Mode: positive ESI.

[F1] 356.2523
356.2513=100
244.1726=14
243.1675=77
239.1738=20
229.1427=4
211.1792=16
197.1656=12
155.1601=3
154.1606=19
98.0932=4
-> Likely formula C18H33N3O4 ([M+H]+, ion C18H34N3O4+). Likely class: Carboxylic acids and derivatives. A better scan would help confirm this. RT 3.2 min.
Annotated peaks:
  356.2513 precursor
  243.1675 C12H23N2O3+
  239.1738 C13H23N2O2+
  229.1427 C12H21O4+
  211.1792 C12H23N2O+
  197.1656 C11H21N2O+
  154.1606 C10H20N+

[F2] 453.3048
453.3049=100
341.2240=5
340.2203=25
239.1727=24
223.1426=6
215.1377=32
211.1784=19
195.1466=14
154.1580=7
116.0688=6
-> Likely formula C23H40N4O5 ([M+H]+, ion C23H41N4O5+). A better scan would help confirm this. RT 3.2 min.
Annotated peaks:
  453.3049 precursor
  340.2203 C17H30N3O4+
  223.1426 C12H19N2O2+
  215.1377 C10H19N2O3+
  211.1784 C12H23N2O+
  154.1580 C10H20N+

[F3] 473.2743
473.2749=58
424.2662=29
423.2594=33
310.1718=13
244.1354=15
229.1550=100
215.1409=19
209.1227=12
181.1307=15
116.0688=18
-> Likely formula C25H36N4O5 ([M+H]+, ion C25H37N4O5+). Likely class: Polypeptides. A better scan would help confirm this. RT 3.3 min.
Chance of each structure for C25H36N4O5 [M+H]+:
  CCC(C)C(NC(=O)C1CCCN1C(=O)C(Cc1ccccc1)NC(=O)C1CCCN1)C(=O)O (in silico) (17%)
  CC(C)CC(NC(=O)C1CCCN1C(=O)C(Cc1ccccc1)NC(=O)C1CCCN1)C(=O)O (in silico) (3%)
  none of these (80%)
Annotated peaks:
  473.2749 precursor
  423.2594 C21H35N4O5+
  244.1354 C15H18NO2+
  229.1550 C11H21N2O3+
  209.1227 C6H17N4O4+
  181.1307 C5H17N4O3+

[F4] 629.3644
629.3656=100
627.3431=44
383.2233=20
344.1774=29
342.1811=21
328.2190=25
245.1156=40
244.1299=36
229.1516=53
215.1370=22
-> Likely formula C32H48N6O7 ([M+H]+, ion C32H49N6O7+). A better scan would help confirm this. RT 3.4 min.
Chance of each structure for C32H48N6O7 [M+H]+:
  CCC(C)C(NC(=O)C1CCCN1C(=O)C(Cc1ccccc1)NC(=O)C1CCCN1C(=O)CN)C(=O)NC(C(=O)O)C(C)C (24%)
  CC(C)CC(NC(=O)C1CCCN1C(=O)C(Cc1ccccc1)NC(=O)C1CCCN1C(=O)CN)C(=O)NC(C(=O)O)C(C)C (in silico) (3%)
  none of these (73%)
Annotated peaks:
  629.3656 precursor
  244.1299 C10H18N3O4+

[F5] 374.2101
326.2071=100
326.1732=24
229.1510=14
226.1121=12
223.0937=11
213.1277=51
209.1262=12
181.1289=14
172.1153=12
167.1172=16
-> Formula candidates: C17H32N3O4S+ (77% of fragment height). Neutral losses: CH4S to 326.2071. RT 3.4 min.

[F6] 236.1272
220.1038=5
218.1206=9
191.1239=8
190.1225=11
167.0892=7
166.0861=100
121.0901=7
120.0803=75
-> Best ion formula, uncertain: C13H18NO3+. Likely class: Carboxylic acids and derivatives. RT 3.5 min.
Chance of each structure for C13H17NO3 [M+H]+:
  2-(2-methylpropanoylamino)-3-phenylpropanoic acid, CC(C)C(=O)NC(Cc1ccccc1)C(=O)O (29%)
  Phe-C4:0, CCCC(=O)NC(Cc1ccccc1)C(=O)O (16%)
  none of these (55%)
Annotated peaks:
  190.1225 C12H16NO+
  166.0861 C9H12NO2+
  120.0803 C8H10N+

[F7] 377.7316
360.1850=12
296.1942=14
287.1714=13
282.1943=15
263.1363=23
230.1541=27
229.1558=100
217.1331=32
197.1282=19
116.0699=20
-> Fragments with one fitting formula: 116.0699 C5H10NO2+. RT 3.5 min.

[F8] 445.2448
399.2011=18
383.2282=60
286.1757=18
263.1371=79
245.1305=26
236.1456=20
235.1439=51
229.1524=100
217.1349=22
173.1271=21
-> Neutral losses: C2H6O to 399.2011. RT 3.6 min.

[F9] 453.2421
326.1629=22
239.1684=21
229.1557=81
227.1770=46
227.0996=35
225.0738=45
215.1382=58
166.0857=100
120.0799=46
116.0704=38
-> Fragments with one fitting formula: 116.0704 C5H10NO2+. RT 3.6 min.

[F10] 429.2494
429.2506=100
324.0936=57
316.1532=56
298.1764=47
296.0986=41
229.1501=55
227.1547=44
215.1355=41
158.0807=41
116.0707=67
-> Fragments with one fitting formula: 116.0707 C5H10NO2+. RT 3.6 min.

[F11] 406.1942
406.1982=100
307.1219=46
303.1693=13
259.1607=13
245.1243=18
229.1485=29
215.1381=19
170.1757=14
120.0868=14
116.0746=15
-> Likely formula C18H29N3O6 ([M+Na]+, ion C18H29N3NaO6+). Another ion of the same compound would help confirm this. RT 3.7 min.
Annotated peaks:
  406.1982 precursor
  259.1607 C10H24N2NaO4+
  245.1243 C12H18N2NaO2+

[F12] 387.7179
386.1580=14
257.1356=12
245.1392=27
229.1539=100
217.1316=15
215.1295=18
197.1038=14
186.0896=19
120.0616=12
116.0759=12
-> Unassigned. RT 3.7 min.

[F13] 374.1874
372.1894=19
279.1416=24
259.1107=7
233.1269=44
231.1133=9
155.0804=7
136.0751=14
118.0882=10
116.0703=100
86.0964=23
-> Fragments with one fitting formula: 116.0703 C5H10NO2+, 86.0964 C5H12N+. RT 3.7 min.

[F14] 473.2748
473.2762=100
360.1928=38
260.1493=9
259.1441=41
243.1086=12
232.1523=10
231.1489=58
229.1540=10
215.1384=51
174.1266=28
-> Best ion formula, uncertain: C25H37N4O5+. RT 3.7 min.
Annotated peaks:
  473.2762 precursor
  259.1441 C15H19N2O2+
  243.1086 C9H15N4O4+
  231.1489 C14H19N2O+
  229.1540 C11H21N2O3+
  215.1384 C10H19N2O3+
  174.1266 C12H16N+

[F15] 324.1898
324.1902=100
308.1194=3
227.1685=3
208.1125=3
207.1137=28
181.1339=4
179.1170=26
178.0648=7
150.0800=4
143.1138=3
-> Likely formula C16H25N3O4 ([M+H]+, ion C16H26N3O4+). Likely class: Carboxylic acids and derivatives. A better scan would help confirm this. RT 3.7 min.
Annotated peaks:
  324.1902 precursor
  208.1125 C15H14N+
  207.1137 C11H15N2O2+
  181.1339 C10H17N2O+
  179.1170 C10H15N2O+
  178.0648 C13H8N+

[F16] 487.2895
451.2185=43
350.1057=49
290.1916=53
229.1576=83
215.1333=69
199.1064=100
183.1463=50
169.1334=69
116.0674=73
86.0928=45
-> Likely formula C26H38N4O5 ([M+H]+, ion C26H39N4O5+). A better scan would help confirm this. RT 3.8 min.
Annotated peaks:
  290.1916 C21H24N+
  229.1576 C16H21O+
  199.1064 C9H15N2O3+
  169.1334 C9H17N2O+

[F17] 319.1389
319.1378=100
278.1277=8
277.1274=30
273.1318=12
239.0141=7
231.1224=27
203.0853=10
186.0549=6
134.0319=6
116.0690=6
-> Formula candidates: C15H19N4O4+ (63% of fragment height). Neutral losses: C2H2O to 277.1274, CH2O2 to 273.1318. Fragments with one fitting formula: 116.0690 C5H10NO2+. RT 3.8 min.

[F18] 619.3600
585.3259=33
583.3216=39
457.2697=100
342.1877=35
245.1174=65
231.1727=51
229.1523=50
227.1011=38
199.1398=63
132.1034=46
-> Fragments with one fitting formula: 132.1034 C6H14NO2+. RT 3.8 min.

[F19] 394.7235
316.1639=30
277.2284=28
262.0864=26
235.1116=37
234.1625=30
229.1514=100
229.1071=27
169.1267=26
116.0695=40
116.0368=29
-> Fragments with one fitting formula: 116.0695 C5H10NO2+. RT 3.8 min.

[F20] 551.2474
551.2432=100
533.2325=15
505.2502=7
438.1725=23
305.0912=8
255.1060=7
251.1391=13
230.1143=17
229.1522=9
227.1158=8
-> Not annotated. RT 3.9 min.

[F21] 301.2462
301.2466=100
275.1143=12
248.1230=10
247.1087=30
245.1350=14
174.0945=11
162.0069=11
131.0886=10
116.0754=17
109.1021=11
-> Ion formula C16H33N2O3+; adduct and structure open. A better scan would help confirm this. RT 3.9 min.

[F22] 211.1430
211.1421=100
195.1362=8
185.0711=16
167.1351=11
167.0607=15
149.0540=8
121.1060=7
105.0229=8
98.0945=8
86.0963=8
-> Best ion formula, uncertain: C11H19N2O2+. A better scan would help confirm this. RT 3.9 min.

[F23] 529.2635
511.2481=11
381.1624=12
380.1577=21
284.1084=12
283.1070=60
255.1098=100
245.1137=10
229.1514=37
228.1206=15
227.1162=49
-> Best ion formula, uncertain: C27H37N4O7+. Another ion of the same compound would help confirm this. RT 3.9 min.
Annotated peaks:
  380.1577 C21H22N3O4+
  283.1070 C16H15N2O3+
  245.1137 C10H17N2O5+

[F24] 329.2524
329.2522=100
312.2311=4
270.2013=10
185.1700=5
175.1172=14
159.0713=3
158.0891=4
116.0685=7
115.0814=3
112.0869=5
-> Likely formula C16H32N4O3 ([M+H]+, ion C16H33N4O3+). Likely class: Carboxylic acids and derivatives. RT 3.9 min.
Chance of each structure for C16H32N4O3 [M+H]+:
  C10:0 N-Acyl Arginine, CCCCCCCCCC(=O)NC(CCCNC(=N)N)C(=O)O (in silico) (11%)
  none of these (89%)
Annotated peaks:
  329.2522 precursor
  312.2311 C16H30N3O3+
  175.1172 C6H15N4O2+
  112.0869 C5H10N3+

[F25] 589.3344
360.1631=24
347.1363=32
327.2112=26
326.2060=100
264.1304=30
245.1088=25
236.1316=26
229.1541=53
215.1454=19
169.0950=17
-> Likely formula C29H44N6O7 ([M+H]+, ion C29H45N6O7+). A better scan would help confirm this. RT 3.9 min.
Annotated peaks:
  347.1363 C16H19N4O5+
  264.1304 C8H18N5O5+
  229.1541 C11H21N2O3+

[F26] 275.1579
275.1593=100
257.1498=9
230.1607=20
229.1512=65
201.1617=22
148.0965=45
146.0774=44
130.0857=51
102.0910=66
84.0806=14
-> Likely formula C12H22N2O5 ([M+H]+, ion C12H23N2O5+). Likely class: Carboxylic acids and derivatives. RT 4.0 min.
Annotated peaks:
  275.1593 precursor
  257.1498 C12H21N2O4+
  201.1617 C10H21N2O2+
  148.0965 C6H14NO3+
  130.0857 C6H12NO2+
  102.0910 C5H12NO+
  84.0806 C5H10N+

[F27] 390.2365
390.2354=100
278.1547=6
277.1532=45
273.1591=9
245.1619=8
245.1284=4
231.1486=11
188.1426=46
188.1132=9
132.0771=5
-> Best ion formula, uncertain: C21H32N3O4+. A better scan would help confirm this. RT 4.0 min.
Annotated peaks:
  390.2354 precursor
  277.1532 C15H21N2O3+
  273.1591 C16H21N2O2+
  245.1284 C14H17N2O2+
  231.1486 C14H19N2O+
  188.1426 C13H18N+
  132.0771 C4H10N3O2+

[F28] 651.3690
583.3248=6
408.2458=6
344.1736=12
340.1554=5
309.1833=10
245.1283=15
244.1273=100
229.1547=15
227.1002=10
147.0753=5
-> Likely formula C31H50N6O9 ([M+H]+, ion C31H51N6O9+). A better scan would help confirm this. RT 4.0 min.
Annotated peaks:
  583.3248 C30H43N6O6+
  229.1547 C11H21N2O3+
  147.0753 C5H11N2O3+

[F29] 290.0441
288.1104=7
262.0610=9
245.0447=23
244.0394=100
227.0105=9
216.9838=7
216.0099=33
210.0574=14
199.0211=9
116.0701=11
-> Ion formula C14H12NO4S+; adduct and structure open. A better scan would help confirm this. RT 4.0 min.

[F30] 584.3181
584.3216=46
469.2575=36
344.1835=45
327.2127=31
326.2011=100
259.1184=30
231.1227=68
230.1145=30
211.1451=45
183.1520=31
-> Unknown. RT 4.0 min.

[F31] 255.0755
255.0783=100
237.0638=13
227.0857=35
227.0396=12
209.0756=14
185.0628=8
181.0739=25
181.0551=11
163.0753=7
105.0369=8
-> Ion formula C14H11N2O3+; adduct and structure open. A better scan would help confirm this. RT 4.1 min.

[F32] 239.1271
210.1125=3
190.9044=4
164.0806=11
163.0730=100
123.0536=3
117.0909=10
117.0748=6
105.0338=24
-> Ion formula C13H19O4+; adduct and structure open. A better scan would help confirm this. Some main peaks are unassigned, so the spectrum may be mixed. RT 4.1 min.

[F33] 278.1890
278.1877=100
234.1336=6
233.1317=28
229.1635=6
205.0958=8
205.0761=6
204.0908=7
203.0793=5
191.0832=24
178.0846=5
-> Ion formula C20H24N+; adduct and structure open. RT 4.1 min.

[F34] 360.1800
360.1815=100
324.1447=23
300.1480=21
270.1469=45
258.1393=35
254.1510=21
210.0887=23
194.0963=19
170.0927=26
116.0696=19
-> Best ion formula, uncertain: C20H26NO5+. A better scan would help confirm this. RT 4.2 min.
Annotated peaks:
  360.1815 precursor
  270.1469 C17H20NO2+
  194.0963 C14H12N+
  116.0696 C5H10NO2+

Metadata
Source: Staphylococcus epidermidis
MS platform: maXis
Material: bacterial culture supernatant extract
Medium: Tryptic Soy Broth
Extract: methanol
Setting: healthy human skin isolate
Study: Staphylococcus healthy skin isolates
